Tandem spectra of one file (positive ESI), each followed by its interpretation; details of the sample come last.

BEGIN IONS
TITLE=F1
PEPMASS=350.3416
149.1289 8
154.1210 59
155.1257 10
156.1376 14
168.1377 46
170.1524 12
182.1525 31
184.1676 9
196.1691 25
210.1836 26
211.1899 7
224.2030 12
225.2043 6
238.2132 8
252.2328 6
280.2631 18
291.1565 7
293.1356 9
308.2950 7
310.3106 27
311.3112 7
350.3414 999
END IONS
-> Composition C23H44NO+; not identified further. It comes off at 5.9 min.

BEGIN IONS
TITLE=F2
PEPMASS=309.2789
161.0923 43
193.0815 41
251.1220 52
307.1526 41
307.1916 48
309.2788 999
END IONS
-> Ion formula probably C20H37O2+. It comes off at 6.0 min.

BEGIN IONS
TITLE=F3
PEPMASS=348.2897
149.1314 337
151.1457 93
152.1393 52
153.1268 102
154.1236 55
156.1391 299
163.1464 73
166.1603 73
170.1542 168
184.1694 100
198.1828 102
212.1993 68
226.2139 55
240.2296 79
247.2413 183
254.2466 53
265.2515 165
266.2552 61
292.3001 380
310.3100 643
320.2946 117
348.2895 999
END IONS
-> Neutral losses: CO to 320.2946. By mass alone: 170.1542 C10H20NO+, 153.1268 C10H17O+. No confident formula. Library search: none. It comes off at 6.0 min.

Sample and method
Acquired on: maXis
Sample metadata: method: LC-MS/MS, maXis Q-ToF, positive mode; run type: standard; material: synthetic acyl ester mixture with fatty acid C18:1
Dataset: Synthetic mixtures of acyl esters
Accession: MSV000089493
